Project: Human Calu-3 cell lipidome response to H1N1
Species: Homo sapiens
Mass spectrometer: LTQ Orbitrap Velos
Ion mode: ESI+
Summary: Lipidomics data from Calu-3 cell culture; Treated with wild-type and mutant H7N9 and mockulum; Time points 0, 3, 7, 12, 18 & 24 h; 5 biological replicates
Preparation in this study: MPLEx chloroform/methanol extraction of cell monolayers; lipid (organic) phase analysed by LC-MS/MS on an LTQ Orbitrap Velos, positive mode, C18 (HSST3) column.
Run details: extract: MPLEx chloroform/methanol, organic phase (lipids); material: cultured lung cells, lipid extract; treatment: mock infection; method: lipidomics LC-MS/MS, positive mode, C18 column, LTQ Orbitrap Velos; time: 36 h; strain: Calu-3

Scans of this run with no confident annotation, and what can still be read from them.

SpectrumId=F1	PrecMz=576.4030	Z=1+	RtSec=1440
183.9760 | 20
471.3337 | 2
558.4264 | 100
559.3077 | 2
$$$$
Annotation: Tentative composition C30H59NO7P+. Much of the strong signal is not assigned to this ion.

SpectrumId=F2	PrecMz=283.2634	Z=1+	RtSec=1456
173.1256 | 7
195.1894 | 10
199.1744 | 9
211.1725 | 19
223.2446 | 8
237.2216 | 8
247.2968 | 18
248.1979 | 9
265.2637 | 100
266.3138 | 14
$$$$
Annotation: The ion is C18H35O2+. This scan alone may not settle the call.

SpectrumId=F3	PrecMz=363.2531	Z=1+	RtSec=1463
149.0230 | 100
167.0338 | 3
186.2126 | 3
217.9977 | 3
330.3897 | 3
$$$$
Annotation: [M+H]+ of C22H34O4; probably Diheptyl phthalate, CCCCCCCOC(=O)c1ccccc1C(=O)OCCCCCCC or a near isomer. Class: Benzene and substituted derivatives. Confidence 0.84.
Peak assignments: 149.0230 C8H5O3+
Structure candidates for C22H34O4 [M+H]+, most likely first: Diheptyl phthalate, CCCCCCCOC(=O)c1ccccc1C(=O)OCCCCCCC (34%); Diisoheptyl phthalate, CC(C)CCCCOC(=O)c1ccccc1C(=O)OCCCCC(C)C (9%); none of these (57%)

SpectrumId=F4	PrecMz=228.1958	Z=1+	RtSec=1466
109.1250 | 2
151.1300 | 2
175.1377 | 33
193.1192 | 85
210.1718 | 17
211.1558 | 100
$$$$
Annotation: Tentative composition C13H26NO2+. This scan alone may not settle the call. Much of the strong signal is not assigned to this ion.

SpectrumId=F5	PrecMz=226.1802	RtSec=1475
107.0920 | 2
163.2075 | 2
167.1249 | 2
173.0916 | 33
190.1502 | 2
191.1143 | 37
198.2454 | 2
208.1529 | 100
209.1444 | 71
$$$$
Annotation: The ion is C13H24NO2+. This scan alone may not settle the call. Much of the strong signal is not assigned to this ion.

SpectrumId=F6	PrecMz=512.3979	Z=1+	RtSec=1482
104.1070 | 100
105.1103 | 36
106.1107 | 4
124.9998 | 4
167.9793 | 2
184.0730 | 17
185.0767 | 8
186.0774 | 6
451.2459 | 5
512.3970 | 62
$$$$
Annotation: Tentative composition C26H57NO6P+. What was isolated is the M+2 isotope of that ion. Confidence 0.76.

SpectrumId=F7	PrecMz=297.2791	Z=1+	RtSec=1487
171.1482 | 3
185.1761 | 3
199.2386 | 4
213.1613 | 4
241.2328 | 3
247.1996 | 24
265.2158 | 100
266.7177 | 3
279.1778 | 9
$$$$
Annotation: The ion is C19H37O2+. This scan alone may not settle the call. Much of the strong signal is not assigned to this ion.

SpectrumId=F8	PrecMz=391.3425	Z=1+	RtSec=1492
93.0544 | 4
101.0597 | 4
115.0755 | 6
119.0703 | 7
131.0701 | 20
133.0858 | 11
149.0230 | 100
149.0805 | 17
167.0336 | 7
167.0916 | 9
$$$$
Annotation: Ion C22H47O5+, likely [M+H]+ of C22H46O5; structure open.

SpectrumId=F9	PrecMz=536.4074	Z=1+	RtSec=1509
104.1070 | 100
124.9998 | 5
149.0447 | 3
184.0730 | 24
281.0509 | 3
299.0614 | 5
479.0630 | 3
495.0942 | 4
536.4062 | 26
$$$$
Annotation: Ion C28H59NO6P+, likely [M+H]+ of C28H58NO6P; structure open. Class: Glycerophospholipids. Confidence 0.89.
Peak assignments: 104.1070 C5H14NO+; 124.9998 C2H6O4P+; 184.0730 C5H15NO4P+; 536.4062 C28H59NO6P+ (precursor)

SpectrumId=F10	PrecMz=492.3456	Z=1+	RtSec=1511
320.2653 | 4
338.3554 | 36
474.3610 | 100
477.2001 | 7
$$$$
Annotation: The ion is C25H51NO6P+. This scan alone may not settle the call. Much of the strong signal is not assigned to this ion.

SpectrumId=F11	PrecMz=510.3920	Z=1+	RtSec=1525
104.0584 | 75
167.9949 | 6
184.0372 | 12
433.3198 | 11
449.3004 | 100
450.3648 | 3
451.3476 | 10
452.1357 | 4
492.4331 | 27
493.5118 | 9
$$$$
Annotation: The ion is C26H57NO6P+. This scan alone may not settle the call.

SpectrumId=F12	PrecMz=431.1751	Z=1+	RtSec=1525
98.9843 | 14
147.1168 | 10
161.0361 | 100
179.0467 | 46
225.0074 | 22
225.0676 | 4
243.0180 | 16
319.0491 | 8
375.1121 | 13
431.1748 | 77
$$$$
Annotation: Tentative composition C20H33O6P2+. Confidence 0.52.
Peak assignments: 147.1168 C11H15+; 161.0361 C6H10O3P+; 225.0074 C6H11O5P2+; 225.0676 C11H14O3P+; 243.0180 C6H13O6P2+ loss of C14H20; 319.0491 C12H17O6P2+ loss of C8H16; 375.1121 C16H25O6P2+ loss of C4H8; 431.1748 C20H33O6P2+ (precursor)
Structure candidates for C20H32O6P2 [M+H]+, most likely first: COP1OCC2(CO1)COP(Oc1ccc(C(C)(C)C)cc1C(C)(C)C)OC2 (in silico) (18%); none of these (82%)

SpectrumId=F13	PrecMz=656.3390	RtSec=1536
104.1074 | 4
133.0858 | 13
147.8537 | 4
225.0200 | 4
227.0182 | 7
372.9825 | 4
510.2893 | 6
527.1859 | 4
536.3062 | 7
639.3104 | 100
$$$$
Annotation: Precursor loses NH3 to 639.3104. Formula candidates: C31H50N3O12+ 0.53. Assuming C31H50N3O12+: assigned ions: 639.3104 C31H47N2O12+, 536.3062 C25H46NO11+, 527.1859 C23H31N2O12+, 510.2893 C23H44NO11+, 227.0182 C9H7O7+, 133.0858 C6H13O3+, 104.1074 C5H14NO+. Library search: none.

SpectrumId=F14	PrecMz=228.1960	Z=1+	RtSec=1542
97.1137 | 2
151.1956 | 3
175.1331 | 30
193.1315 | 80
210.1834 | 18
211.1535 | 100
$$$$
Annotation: Tentative composition C13H26NO2+. This scan alone may not settle the call. Much of the strong signal is not assigned to this ion.

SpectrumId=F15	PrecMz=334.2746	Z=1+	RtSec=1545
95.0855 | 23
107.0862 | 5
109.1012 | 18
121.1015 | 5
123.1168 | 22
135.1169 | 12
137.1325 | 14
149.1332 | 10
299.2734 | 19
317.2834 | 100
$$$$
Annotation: Tentative composition C21H36NO2+.

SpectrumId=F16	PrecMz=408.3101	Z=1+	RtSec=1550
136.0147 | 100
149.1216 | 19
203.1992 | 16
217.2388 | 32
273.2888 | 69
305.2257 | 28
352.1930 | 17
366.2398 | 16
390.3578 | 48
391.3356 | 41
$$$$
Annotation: Tentative composition C24H42NO4+. This scan alone may not settle the call.

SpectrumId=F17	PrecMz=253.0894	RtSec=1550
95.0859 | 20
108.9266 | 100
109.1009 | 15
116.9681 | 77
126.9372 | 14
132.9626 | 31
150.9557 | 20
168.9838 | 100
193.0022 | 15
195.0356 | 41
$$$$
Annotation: Small ions: 109.1009 C8H13+, 95.0859 C7H11+. No formula scored well. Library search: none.

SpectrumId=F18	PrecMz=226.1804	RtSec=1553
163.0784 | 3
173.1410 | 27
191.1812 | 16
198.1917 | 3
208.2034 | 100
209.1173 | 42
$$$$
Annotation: The ion is C13H24NO2+. This scan alone may not settle the call. Much of the strong signal is not assigned to this ion.

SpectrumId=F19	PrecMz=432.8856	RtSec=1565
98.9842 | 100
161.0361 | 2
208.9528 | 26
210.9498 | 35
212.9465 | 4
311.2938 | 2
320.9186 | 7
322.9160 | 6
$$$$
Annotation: Reads as inorganic or metal-containing ion. Confidence 0.80.

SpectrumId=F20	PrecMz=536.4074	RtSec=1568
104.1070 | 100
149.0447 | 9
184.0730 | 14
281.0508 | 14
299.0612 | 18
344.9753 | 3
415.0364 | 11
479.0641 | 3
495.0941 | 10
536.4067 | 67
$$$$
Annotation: Formula candidates: C28H59NO6P+ 0.62. Top candidate: [M+H]+ of C28H58NO6P. Assuming C28H59NO6P+: fragment formulas: 184.0730 C5H15NO4P+, 104.1070 C5H14NO+. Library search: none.

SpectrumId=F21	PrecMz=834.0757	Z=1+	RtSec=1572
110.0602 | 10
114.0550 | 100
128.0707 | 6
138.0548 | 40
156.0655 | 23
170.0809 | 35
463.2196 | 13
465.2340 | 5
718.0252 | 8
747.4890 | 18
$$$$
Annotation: Small ions: 170.0809 C8H12NO3+, 156.0655 C7H10NO3+, 138.0548 C7H8NO2+, 128.0707 C6H10NO2+, 114.0550 C5H8NO2+, 110.0602 C6H8NO+. No formula scored well. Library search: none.

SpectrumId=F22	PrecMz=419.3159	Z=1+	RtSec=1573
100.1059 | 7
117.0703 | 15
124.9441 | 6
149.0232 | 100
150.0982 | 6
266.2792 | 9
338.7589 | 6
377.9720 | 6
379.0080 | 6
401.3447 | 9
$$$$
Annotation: Ion C26H43O4+, likely [M+H]+ of C26H42O4; structure open. Class: Benzene and substituted derivatives. Confidence 0.86.
Peak assignments: 117.0703 C9H9+; 149.0232 C8H5O3+
Structure candidates for C26H42O4 [M+H]+, most likely first: Diisononyl phthalate, CC(C)CCCCCCOC(=O)c1ccccc1C(=O)OCCCCCCC(C)C (20%); Octyl decyl phthalate, CCCCCCCCCCOC(=O)c1ccccc1C(=O)OCCCCCCCC (6%); Dinonyl phthalate, CCCCCCCCCOC(=O)c1ccccc1C(=O)OCCCCCCCCC (3%); none of these (71%)

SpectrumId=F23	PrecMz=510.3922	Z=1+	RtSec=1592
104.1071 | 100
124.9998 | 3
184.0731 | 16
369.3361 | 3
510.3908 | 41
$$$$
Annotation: A weak lead: LPC O-18:0, C26H56NO6P, [M+H]+. Confidence 0.55.
Peak assignments: 104.1071 C5H14NO+; 184.0731 C5H15NO4P+; 510.3908 C26H57NO6P+ (precursor)

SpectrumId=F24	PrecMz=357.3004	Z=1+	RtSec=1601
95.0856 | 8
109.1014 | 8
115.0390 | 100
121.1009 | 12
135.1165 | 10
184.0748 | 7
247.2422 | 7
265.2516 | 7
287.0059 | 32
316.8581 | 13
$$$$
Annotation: Ion C21H41O4+, likely [M+H]+ of C21H40O4; structure open. Class: Fatty Acyls. Confidence 0.84.
Peak assignments: 95.0856 C7H11+; 109.1014 C8H13+; 115.0390 C5H7O3+; 121.1009 C9H13+; 135.1165 C10H15+; 247.2422 C18H31+ loss of C3H10O4; 265.2516 C18H33O+ loss of C3H8O3
Structure candidates for C21H40O4 [M+H]+, most likely first: 5-hexadecoxy-5-oxopentanoic acid, CCCCCCCCCCCCCCCCOC(=O)CCCC(=O)O (6%); bis(2-ethylhexyl) pentanedioate, CCCCC(CC)COC(=O)CCCC(=O)OCC(CC)CCCC (6%); none of these (88%)

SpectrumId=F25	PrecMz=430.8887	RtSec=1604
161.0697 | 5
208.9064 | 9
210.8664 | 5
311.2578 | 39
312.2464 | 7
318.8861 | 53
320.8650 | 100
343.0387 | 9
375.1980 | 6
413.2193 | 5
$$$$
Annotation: Reads as inorganic or metal-containing ion. This scan alone may not settle the call. Confidence 0.78.

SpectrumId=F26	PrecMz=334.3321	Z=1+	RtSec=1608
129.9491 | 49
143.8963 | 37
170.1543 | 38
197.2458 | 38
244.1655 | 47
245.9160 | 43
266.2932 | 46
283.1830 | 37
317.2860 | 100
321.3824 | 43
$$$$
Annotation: Tentative composition C19H44NO3+. This scan alone may not settle the call.

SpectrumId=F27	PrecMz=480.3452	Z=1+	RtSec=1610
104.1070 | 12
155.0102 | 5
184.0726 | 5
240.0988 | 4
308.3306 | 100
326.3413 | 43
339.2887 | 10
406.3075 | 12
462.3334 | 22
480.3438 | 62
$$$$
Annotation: Probably LPE O-19:1, C24H50NO6P, as [M+H]+. Confidence 0.85.
Peak assignments: 104.1070 C5H14NO+; 155.0102 C3H8O5P+; 184.0726 C5H15NO4P+; 240.0988 C8H19NO5P+; 308.3306 C21H42N+ loss of C3H9O6P; 326.3413 C21H44NO+ loss of C3H7O5P; 339.2887 C21H39O3+ loss of C3H12NO3P; 406.3075 C21H45NO4P+ loss of C3H6O2; 462.3334 C24H49NO5P+ loss of H2O; 480.3438 C24H51NO6P+ (precursor)

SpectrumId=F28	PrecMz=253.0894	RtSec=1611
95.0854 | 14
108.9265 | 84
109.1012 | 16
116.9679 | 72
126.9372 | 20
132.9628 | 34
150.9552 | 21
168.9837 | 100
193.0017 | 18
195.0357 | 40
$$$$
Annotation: Small ions: 109.1012 C8H13+, 95.0854 C7H11+. No formula scored well. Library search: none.

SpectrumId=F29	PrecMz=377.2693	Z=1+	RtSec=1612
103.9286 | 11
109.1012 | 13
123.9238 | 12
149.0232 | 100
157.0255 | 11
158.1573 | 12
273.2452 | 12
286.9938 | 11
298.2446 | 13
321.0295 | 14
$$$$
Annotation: Tentative composition C23H37O4+. This scan alone may not settle the call. Confidence 0.83.
Peak assignments: 109.1012 C8H13+; 149.0232 C8H5O3+

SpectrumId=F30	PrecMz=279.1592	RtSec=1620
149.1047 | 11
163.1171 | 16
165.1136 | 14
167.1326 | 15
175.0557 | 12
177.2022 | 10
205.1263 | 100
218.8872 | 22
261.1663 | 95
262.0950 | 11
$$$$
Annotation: Tentative composition C16H23O4+. This scan alone may not settle the call. Much of the strong signal is not assigned to this ion.
